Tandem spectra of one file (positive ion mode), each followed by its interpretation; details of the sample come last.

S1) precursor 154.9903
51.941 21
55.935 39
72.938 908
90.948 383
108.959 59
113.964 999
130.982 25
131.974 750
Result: Reads as inorganic or metal-containing ion. Observed at 15.9 min.

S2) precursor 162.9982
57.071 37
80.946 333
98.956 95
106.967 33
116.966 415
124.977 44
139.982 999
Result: Reads as inorganic or metal-containing ion. Observed at 15.9 min.

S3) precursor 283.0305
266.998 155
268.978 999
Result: Reads as inorganic or metal-containing ion. Observed at 16.0 min.

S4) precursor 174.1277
57.071 146 C4H9+
88.022 46
89.964 108
106.967 20
111.056 21
117.959 45
118.065 78 C8H8N+
118.967 23
124.977 20
132.081 221 C9H10N+
135.969 70
144.080 32 C10H10N+
145.089 55 C10H11N+•
146.096 21 C10H12N+
158.096 30 C11H12N+
159.105 75 C11H13N+•
169.035 28
174.128 999 C12H16N+ precursor
Result: Ion C12H16N+, likely [M+H]+ of C12H15N; structure open. Observed at 16.0 min.
Candidates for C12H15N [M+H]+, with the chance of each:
2,2,4-Trimethyl-1,2-dihydroquinoline, CC1=CC(C)(C)Nc2ccccc21, p=0.36
3-tert-butyl-1H-indole, CC(C)(C)c1c[nH]c2ccccc12, p=0.06
2-tert-butyl-3H-indole, CC(C)(C)C1=Nc2ccccc2C1, p=0.04
not listed, p=0.54

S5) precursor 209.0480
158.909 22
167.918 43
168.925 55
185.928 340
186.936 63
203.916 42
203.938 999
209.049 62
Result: Reads as inorganic or metal-containing ion. Observed at 15.9 min.

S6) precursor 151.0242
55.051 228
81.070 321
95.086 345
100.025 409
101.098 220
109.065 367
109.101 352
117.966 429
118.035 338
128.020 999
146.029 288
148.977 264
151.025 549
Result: Unassigned. Observed at 15.8 min.

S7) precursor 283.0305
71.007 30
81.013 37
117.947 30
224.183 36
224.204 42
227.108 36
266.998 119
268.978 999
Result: Reads as inorganic or metal-containing ion. This scan alone may not settle the call. Observed at 15.9 min.

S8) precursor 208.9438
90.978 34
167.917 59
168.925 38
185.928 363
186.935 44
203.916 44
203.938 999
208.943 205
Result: Reads as inorganic or metal-containing ion. Observed at 15.8 min.

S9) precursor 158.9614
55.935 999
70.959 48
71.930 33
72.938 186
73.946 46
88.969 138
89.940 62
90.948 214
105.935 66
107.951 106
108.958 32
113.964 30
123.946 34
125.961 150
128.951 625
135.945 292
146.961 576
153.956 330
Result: Reads as inorganic or metal-containing ion. Observed at 15.8 min.

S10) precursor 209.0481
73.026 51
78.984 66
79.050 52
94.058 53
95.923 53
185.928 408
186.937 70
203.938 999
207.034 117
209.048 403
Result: Reads as inorganic or metal-containing ion. Observed at 16.0 min.

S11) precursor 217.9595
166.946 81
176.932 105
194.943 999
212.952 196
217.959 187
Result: Reads as inorganic or metal-containing ion. Observed at 15.8 min.

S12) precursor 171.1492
55.055 81 C4H7+
72.045 839 C3H6NO+
72.938 42
83.086 242 C6H11+
89.071 999 C3H9N2O+
89.940 25
98.060 37
107.951 29
116.972 41
125.961 21
130.966 31
141.970 31
148.977 107
164.984 33
165.987 82
171.149 958 C9H19N2O+ precursor
Result: [M+H]+ of C9H18N2O; best candidate, uncertain: 3-Cyclohexyl-1,1-dimethylurea, CN(C)C(=O)NC1CCCCC1. Observed at 15.9 min.
Candidates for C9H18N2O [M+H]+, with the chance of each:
3-Cyclohexyl-1,1-dimethylurea, CN(C)C(=O)NC1CCCCC1, p=0.52
not listed, p=0.48

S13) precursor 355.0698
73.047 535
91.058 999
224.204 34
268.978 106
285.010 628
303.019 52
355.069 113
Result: Reads as siloxane background ion. Observed at 16.0 min.

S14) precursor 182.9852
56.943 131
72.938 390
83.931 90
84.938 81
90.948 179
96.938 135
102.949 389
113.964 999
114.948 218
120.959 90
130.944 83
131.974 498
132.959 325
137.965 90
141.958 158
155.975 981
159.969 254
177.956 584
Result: Reads as inorganic or metal-containing ion. Observed at 15.8 min.

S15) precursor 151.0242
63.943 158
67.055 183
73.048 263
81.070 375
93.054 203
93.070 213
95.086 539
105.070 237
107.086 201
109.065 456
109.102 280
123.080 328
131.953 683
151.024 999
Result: No confident match or formula. Observed at 16.0 min.

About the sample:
Mass spectrometer: Q Exactive HF
Sample: method: C18 reverse phase, positive ESI, Q Exactive HF; run type: blank
Study: Native metabolomics cyanobacteria protease screen
Keywords: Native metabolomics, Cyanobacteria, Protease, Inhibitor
